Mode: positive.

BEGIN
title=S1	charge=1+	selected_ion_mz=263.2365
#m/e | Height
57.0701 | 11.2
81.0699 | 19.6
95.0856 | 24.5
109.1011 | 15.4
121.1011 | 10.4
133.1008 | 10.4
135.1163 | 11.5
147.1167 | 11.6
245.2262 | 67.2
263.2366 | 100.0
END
A weak lead: FA 18:2, C18H32O2, [M+H-H2O]+. Elutes at 14.3 min.
Peaks: 263.2366 C18H31O+ precursor; 245.2262 C18H29+; 147.1167 C11H15+; 135.1163 C10H15+; 133.1008 C10H13+; 121.1011 C9H13+; 109.1011 C8H13+; 95.0856 C7H11+; 81.0699 C6H9+; 57.0701 C4H9+

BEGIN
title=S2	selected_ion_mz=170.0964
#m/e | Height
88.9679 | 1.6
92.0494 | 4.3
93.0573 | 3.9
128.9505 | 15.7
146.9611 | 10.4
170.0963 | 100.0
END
Composition C12H12N+; not identified further. Elutes at 14.2 min.

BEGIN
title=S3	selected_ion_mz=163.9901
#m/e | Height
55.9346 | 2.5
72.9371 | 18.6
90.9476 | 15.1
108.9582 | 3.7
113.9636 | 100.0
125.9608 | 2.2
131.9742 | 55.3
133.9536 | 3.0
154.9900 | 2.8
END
Reads as inorganic or metal-containing ion. Elutes at 14.0 min.

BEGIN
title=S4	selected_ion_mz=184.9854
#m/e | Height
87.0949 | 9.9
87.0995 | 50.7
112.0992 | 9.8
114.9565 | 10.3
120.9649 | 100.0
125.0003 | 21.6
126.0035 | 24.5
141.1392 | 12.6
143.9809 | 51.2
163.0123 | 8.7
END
Reads as inorganic or metal-containing ion. This scan alone may not settle the call. Elutes at 14.0 min.

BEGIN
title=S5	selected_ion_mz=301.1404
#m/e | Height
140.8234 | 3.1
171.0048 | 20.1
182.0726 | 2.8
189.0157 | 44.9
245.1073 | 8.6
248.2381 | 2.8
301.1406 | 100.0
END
[M+Na]+ of C16H22O4; a weak lead is Dibutyl phthalate, CCCCOC(=O)c1ccccc1C(=O)OCCCC or something close to it. Class: Benzene and substituted derivatives. Elutes at 14.3 min.
Peaks: 301.1406 C16H22NaO4+ precursor; 189.0157 C8H6NaO4+
Possible structures for C16H22O4 [M+Na]+ (probability): Dibutyl phthalate, CCCCOC(=O)c1ccccc1C(=O)OCCCC 52%; MEHP, CCCCC(CC)COC(=O)c1ccccc1C(=O)O 12%; Octyl hydrogen phthalate, CCCCCCCCOC(=O)c1ccccc1C(=O)O 12%; Isooctyl hydrogen phthalate, CC(C)CCCCCOC(=O)c1ccccc1C(=O)O 4%; not listed 20%

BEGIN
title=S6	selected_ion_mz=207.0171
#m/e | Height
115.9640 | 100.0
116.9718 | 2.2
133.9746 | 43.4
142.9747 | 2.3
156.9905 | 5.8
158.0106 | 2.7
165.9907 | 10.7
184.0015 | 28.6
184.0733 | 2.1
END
Reads as inorganic or metal-containing ion. This scan alone may not settle the call. Elutes at 14.0 min.

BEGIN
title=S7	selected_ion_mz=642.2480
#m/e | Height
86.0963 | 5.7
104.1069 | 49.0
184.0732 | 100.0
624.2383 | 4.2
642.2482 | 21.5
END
Candidate ion formulas, none certain: C40H36NO7+ (score 0.82, explains 95%). If right, neutral C40H35NO7, [M+H]+. Assuming C40H36NO7+: main product ions: 624.2383 C40H34NO6+, 104.1069 C5H14NO+, 86.0963 C5H12N+. Elutes at 14.0 min.

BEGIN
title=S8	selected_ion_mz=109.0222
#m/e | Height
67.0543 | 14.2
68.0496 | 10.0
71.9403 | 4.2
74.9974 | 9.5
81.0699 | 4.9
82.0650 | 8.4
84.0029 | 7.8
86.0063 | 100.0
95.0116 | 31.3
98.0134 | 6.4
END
Unknown. Elutes at 14.0 min.

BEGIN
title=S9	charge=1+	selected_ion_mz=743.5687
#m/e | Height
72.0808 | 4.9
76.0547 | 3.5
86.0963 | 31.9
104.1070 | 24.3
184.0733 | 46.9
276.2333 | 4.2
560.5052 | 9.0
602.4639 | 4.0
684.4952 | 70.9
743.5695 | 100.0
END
Candidate ion formulas, none certain: C41H80N2O7P+ (score 0.74, explains 80%). If right, neutral C41H79N2O7P, [M+H]+. Assuming C41H80N2O7P+: peaks explained: 684.4952 C38H71NO7P+, 560.5052 C36H66NO3+, 184.0733 C5H15NO4P+, 104.1070 C5H14NO+, 86.0963 C5H12N+, 72.0808 C4H10N+. Mass differences fit C3H9N to 684.4952. Elutes at 14.2 min.

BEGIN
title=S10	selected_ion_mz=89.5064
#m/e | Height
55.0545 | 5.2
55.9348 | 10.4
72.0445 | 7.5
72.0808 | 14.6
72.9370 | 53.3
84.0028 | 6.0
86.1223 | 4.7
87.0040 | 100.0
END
No confident match or formula. Elutes at 14.0 min.

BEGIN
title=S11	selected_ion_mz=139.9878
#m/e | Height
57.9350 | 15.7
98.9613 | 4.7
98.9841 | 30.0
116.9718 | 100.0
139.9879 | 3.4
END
Reads as inorganic or metal-containing ion. Elutes at 13.9 min.

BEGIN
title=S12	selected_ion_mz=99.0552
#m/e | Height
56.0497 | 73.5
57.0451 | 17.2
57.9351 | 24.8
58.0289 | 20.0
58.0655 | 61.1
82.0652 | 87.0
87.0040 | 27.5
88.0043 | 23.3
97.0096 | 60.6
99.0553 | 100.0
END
Ion C4H7N2O+, likely [M+H]+ of C4H6N2O; structure open. Elutes at 14.1 min.

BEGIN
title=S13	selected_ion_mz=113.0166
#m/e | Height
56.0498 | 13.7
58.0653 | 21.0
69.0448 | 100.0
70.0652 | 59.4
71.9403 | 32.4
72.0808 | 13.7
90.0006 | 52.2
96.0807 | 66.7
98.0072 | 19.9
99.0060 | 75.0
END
No confident match or formula. Elutes at 14.1 min.

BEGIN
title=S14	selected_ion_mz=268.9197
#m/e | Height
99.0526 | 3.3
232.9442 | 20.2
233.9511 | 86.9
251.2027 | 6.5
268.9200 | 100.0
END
Ion C8H5Cl4N2+, likely [M+H]+ of C8H4Cl4N2; structure open. Elutes at 14.1 min.
Peaks: 268.9200 C8H5Cl4N2+ precursor; 233.9511 C8H5Cl3N2+•; 232.9442 C8H4Cl3N2+
Possible structures for C8H4Cl4N2 [M+H]+ (probability): 3,4,5,6-tetrachloro-1H-indol-2-amine, Nc1[nH]c2cc(Cl)c(Cl)c(Cl)c2c1Cl 13%; 6-chloro-2-(trichloromethyl)-1H-benzimidazole, Clc1ccc2nc(C(Cl)(Cl)Cl)[nH]c2c1 6%; not listed 81%

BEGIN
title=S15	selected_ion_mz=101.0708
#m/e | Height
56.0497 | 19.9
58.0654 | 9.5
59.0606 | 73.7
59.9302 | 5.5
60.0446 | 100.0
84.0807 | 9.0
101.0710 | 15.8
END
Tentative composition C4H9N2O+. Elutes at 14.1 min.
Peaks: 101.0710 C4H9N2O+ precursor; 60.0446 C2H6NO+; 59.0606 C2H7N2+; 58.0654 C3H8N+; 56.0497 C3H6N+

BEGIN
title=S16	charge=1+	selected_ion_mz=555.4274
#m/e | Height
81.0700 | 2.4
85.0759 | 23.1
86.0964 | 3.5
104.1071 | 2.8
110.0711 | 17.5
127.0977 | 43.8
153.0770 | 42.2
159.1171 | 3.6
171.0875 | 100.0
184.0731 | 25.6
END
By mass alone: 171.0875 C6H11N4O2+, 153.0770 C6H9N4O+, 127.0977 C5H11N4+, 110.0711 C5H8N3+, 85.0759 C4H9N2+. Possible markers: 110.0711 (histidine immonium). Elutes at 14.0 min.

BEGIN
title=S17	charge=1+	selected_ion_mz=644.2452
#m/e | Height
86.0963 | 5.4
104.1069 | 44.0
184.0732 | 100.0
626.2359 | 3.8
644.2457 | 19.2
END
Candidate ion formulas, none certain: C34H39NNaO10+ (score 0.29, explains 95%). By mass alone: 104.1069 C5H14NO+, 86.0963 C5H12N+. Possible markers: 104.1069 (choline). Elutes at 14.0 min.

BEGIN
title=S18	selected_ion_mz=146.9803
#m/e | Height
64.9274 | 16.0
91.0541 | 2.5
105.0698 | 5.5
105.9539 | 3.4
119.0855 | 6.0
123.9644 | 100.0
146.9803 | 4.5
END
Not annotated. Elutes at 14.3 min.

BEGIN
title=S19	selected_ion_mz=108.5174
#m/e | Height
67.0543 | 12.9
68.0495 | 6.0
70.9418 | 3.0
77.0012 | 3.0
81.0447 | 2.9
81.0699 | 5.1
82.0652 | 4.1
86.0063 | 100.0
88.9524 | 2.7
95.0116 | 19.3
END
Not annotated. Elutes at 14.0 min.

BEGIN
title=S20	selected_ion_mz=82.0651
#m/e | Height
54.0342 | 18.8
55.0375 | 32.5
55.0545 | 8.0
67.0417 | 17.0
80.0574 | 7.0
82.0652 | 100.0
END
Ion C5H8N+, likely [M+H]+ of C5H7N; structure open. Elutes at 14.2 min.
Peaks: 82.0652 C5H8N+ precursor; 55.0545 C4H7+; 54.0342 C3H4N+

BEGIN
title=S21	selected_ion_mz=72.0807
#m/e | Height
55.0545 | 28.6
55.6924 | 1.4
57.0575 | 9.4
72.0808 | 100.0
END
Composition C4H10N+; not identified further. Elutes at 14.0 min.
Peaks: 72.0808 C4H10N+ precursor; 55.0545 C4H7+

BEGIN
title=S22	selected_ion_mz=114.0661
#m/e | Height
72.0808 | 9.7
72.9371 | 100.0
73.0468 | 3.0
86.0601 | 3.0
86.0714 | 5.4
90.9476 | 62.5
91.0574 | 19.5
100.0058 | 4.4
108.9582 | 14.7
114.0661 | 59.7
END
Tentative composition C4H8N3O+. The call may need more than this one scan. Some main peaks are unassigned, so the spectrum may be mixed. Elutes at 14.1 min.

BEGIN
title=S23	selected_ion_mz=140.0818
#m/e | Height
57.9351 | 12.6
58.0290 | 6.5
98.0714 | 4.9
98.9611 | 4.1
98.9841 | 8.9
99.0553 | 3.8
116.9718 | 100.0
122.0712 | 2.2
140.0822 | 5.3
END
Ion C6H10N3O+, likely [M+H]+ of C6H9N3O; structure open. Some main peaks are unassigned, so the spectrum may be mixed. Elutes at 14.2 min.

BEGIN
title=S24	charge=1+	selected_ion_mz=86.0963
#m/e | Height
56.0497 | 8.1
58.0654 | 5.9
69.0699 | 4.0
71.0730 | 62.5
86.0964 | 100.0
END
Composition C5H12N+; not identified further. This scan alone may not settle the call. Elutes at 14.1 min.
Peaks: 86.0964 C5H12N+ precursor; 69.0699 C5H9+; 58.0654 C3H8N+; 56.0497 C3H6N+

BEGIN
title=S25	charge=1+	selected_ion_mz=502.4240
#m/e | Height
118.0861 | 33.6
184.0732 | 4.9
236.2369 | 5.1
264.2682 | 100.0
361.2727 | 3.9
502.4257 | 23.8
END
Candidate ion formulas, none certain: C32H56NO3+ (score 0.82, explains 91%). Assuming C32H56NO3+: main product ions: 264.2682 C18H34N+, 236.2369 C16H30N+, 118.0861 C5H12NO2+. Elutes at 14.0 min.

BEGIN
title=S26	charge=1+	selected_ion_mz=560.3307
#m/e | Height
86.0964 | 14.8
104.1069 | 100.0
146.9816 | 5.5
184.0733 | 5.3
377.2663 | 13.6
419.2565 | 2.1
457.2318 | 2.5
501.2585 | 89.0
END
Likely the lipid LPC 18:1;O (C26H52NO8P, [M+Na]+). Elutes at 14.2 min.
Peaks: 501.2585 C23H43NaO8P+; 377.2663 C21H38NaO4+; 146.9816 C2H5NaO4P+; 104.1069 C5H14NO+; 86.0964 C5H12N+

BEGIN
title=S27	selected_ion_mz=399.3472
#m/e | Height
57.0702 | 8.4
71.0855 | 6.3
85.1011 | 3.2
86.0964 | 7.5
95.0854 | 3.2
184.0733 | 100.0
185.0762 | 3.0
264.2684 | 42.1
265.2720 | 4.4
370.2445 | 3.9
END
By mass alone: 86.0964 C5H12N+, 71.0855 C5H11+, 57.0702 C4H9+. Elutes at 14.1 min.

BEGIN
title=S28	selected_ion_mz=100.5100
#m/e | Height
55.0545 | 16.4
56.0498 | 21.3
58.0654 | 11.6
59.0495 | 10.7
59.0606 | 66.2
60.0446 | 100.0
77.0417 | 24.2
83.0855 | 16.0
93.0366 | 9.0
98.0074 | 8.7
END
Unassigned. Elutes at 14.1 min.

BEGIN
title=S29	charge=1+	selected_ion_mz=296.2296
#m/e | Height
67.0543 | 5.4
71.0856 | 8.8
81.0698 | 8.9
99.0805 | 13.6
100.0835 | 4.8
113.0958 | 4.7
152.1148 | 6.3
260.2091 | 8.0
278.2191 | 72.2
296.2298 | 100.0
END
Composition C18H31O3+; not identified further. The selected precursor is its M+1 isotope peak. Elutes at 14.3 min.

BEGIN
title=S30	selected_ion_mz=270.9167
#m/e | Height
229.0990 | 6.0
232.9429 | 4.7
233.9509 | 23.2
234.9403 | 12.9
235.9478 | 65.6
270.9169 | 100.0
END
Tentative composition C8H5Cl4N2+. The selected precursor is its M+2 isotope peak. Elutes at 14.0 min.

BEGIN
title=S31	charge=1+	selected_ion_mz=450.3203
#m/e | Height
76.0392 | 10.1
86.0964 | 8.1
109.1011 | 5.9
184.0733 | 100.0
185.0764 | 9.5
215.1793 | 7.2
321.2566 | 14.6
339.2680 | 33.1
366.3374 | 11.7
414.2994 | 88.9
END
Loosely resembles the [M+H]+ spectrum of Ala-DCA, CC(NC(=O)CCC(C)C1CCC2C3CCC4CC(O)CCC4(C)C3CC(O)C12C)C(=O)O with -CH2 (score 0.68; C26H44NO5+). Candidate ion formulas, none certain: C26H44NO5+ (score 0.88, explains 89%). Assuming C26H44NO5+: fragment formulas: 414.2994 C26H40NO3+, 366.3374 C23H44NO2+, 339.2680 C24H35O+, 321.2566 C24H33+, 215.1793 C16H23+, 109.1011 C8H13+, 86.0964 C5H12N+, 76.0392 C2H6NO2+. Mass differences fit 2 H2O to 414.2994. Elutes at 13.9 min.

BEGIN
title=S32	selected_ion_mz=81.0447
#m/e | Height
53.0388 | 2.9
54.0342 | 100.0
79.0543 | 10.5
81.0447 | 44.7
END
Ion C4H5N2+, likely [M+H]+ of C4H4N2; structure open. This scan alone may not settle the call. Elutes at 14.2 min.
Peaks: 81.0447 C4H5N2+ precursor; 54.0342 C3H4N+
Possible structures (probability): Pyrimidine, c1cncnc1 as [M+H]+ 31%; 1H-imidazol-5-ylmethanol, OCc1cnc[nH]1 as [M+H-H2O]+ 6%; Pyrazine, c1cnccn1 as [M+H]+ 3%; not listed 60%

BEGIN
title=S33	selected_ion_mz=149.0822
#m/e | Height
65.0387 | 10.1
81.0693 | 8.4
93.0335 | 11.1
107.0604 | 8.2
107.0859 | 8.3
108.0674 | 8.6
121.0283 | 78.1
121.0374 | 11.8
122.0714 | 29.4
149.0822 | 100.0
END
Ion C7H9N4+, likely [M+H]+ of C7H8N4; structure open. Elutes at 14.1 min.

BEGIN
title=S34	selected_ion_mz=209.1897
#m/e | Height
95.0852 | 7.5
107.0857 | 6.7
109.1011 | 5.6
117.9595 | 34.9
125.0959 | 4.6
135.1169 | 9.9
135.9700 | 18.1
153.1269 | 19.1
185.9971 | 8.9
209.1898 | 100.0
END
Tentative composition C14H25O+. Elutes at 14.2 min.
Peaks: 209.1898 C14H25O+ precursor; 153.1269 C10H17O+; 135.1169 C10H15+; 125.0959 C8H13O+; 109.1011 C8H13+; 107.0857 C8H11+; 95.0852 C7H11+
Possible structures for C14H26O2 [M+H-H2O]+ (probability): 2,4,7,9-Tetramethyl-5-decyne-4,7-diol, CC(C)CC(C)(O)C#CC(C)(O)CC(C)C 25%; not listed 75%

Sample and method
Source: Homo sapiens
Preparation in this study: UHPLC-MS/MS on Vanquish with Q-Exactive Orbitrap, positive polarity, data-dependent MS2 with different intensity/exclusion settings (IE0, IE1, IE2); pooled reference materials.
Material: serum (reference material SRM 971)
Method: LC-MS/MS positive, data-dependent MS2 setting IE1
Project: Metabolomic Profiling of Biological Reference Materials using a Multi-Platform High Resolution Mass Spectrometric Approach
Tags: Metabolomics, Biofluid
